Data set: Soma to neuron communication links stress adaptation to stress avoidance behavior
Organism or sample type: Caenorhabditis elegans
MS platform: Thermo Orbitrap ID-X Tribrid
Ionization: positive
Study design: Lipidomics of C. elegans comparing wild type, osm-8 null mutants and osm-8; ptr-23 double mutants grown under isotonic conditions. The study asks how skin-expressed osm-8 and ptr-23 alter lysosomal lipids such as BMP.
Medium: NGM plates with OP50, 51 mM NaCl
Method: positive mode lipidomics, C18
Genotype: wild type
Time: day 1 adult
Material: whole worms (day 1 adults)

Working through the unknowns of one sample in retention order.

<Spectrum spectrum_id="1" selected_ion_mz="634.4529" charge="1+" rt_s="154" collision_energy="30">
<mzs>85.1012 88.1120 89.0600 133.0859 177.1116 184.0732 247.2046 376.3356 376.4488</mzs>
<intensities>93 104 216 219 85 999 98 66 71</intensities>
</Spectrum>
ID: Low-mass fragments fit 133.0859 C6H13O3+, 89.0600 C4H9O2+, 88.1120 C5H14N+, 85.1012 C6H13+. Commonly read as 133.0859 (polyethylene glycol unit), 89.0600 (polyethylene glycol unit), though other structures fit. Formula: undetermined. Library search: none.

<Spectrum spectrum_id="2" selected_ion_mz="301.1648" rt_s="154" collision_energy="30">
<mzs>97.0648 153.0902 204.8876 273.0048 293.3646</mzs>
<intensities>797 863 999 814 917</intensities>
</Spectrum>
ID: Tentative composition C15H25O6+. This ion alone may not settle the call. Some main peaks are unassigned, so the spectrum may be mixed.

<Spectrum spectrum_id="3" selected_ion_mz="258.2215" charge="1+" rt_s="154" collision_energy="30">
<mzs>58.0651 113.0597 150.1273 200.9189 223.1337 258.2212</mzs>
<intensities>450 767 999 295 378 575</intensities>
<label>"C3H8N+" "" "C10H16N+" "" "" "C18H28N+ (precursor)"</label>
</Spectrum>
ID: Tentative composition C18H28N+. A better scan would help confirm this. (p = 0.88) The spectrum may be mixed.

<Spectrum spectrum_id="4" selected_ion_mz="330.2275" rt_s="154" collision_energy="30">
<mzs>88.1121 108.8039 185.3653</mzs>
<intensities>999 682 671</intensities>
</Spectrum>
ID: The ion is C17H32NO5+. A better scan would help confirm this. Some main peaks are unassigned, so the spectrum may be mixed. The spectrum may be mixed.

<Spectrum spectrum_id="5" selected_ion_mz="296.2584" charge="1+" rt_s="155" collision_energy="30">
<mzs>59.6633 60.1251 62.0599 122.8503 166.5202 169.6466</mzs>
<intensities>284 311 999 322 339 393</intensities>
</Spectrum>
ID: The ion is C18H34NO2+. A better scan would help confirm this. Some main peaks are unassigned, so the spectrum may be mixed.

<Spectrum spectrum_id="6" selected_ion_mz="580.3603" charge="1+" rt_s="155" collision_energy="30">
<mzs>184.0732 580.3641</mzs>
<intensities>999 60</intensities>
<label>"C5H15NO4P+" "C28H55NO9P+ (precursor)"</label>
</Spectrum>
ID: A weak lead: PC 20:1;O, C28H54NO9P, [M+H]+. A better scan would help confirm this. (p = 0.52)

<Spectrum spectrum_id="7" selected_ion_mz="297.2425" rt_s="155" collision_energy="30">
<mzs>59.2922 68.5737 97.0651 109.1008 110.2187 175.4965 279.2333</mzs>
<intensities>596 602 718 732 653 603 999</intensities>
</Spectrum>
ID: The ion is C18H33O3+. Some main peaks are unassigned, so the spectrum may be mixed. The spectrum may be mixed.

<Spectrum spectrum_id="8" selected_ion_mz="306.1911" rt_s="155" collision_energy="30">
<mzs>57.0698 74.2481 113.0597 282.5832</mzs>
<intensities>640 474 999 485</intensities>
<label>"C4H9+" "" "C6H9O2+" ""</label>
</Spectrum>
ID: Tentative composition C14H28NO6+. A better scan would help confirm this. (p = 0.87) The spectrum may be mixed.

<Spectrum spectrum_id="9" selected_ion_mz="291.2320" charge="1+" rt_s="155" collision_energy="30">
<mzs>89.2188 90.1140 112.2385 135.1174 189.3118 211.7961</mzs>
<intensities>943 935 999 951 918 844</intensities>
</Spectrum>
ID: The ion is C19H31O2+. A better scan would help confirm this. Some main peaks are unassigned, so the spectrum may be mixed.

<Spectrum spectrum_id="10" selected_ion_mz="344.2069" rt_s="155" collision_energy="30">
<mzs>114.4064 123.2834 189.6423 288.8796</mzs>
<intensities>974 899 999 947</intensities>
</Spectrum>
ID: Tentative composition C17H30NO6+. This ion alone may not settle the call. Some main peaks are unassigned, so the spectrum may be mixed. The spectrum may be mixed.

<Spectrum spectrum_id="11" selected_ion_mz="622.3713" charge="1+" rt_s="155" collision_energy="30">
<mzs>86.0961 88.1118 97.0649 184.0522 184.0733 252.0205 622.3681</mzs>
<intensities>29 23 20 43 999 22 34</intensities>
<label>"" "" "" "" "C5H15NO4P+" "" "C30H57NO10P+ (precursor)"</label>
</Spectrum>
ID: A weak lead: PC 22:2;O2, C30H56NO10P, [M+H]+. A better scan would help confirm this. (p = 0.67)

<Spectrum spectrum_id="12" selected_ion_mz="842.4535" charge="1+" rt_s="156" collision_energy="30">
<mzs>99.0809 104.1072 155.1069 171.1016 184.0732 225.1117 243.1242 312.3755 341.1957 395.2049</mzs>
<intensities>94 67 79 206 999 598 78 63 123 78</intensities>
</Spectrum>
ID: Low-mass fragments fit 171.1016 C9H15O3+, 104.1072 C5H14NO+. Formula: undetermined. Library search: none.

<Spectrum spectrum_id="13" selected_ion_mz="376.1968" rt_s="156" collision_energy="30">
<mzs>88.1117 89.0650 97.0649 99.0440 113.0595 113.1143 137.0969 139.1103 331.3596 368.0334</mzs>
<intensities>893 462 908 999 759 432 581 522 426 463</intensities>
<label>"" "" "C6H9O+" "C5H7O2+" "C6H9O2+" "" "" "" "" ""</label>
</Spectrum>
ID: Tentative composition C17H30NO8+. A better scan would help confirm this. (p = 0.84) The spectrum may be mixed.

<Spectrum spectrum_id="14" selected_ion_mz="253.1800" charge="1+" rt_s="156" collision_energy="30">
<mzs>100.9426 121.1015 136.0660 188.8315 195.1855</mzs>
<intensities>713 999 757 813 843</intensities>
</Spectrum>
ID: The ion is C15H25O3+. A better scan would help confirm this. Some main peaks are unassigned, so the spectrum may be mixed. The spectrum may be mixed.

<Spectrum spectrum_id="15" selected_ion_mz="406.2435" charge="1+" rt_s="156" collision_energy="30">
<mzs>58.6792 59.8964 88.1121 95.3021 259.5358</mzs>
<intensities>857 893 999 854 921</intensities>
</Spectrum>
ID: Tentative composition C19H36NO8+. A better scan would help confirm this.
